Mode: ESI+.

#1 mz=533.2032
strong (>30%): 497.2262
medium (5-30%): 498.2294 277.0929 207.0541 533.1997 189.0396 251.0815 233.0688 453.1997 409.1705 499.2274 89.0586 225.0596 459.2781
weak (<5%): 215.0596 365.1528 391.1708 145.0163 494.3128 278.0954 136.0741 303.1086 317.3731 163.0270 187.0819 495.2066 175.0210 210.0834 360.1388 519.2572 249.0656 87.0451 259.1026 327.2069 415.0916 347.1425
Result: Mass differences fit HCl to 497.2262. By mass alone: 89.0586 C4H9O2+. tR 162 s.

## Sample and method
Sample origin: Homo sapiens
Instrument: maXis
Preparation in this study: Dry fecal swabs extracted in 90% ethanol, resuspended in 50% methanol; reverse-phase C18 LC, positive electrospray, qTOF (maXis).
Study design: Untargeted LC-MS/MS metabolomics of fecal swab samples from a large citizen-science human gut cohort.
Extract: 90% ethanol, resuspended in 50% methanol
Clinical group: unhealthy (not otherwise specified)
Material: feces
Data set: AmericanGut3K dataset
Tags: Fecal
MassIVE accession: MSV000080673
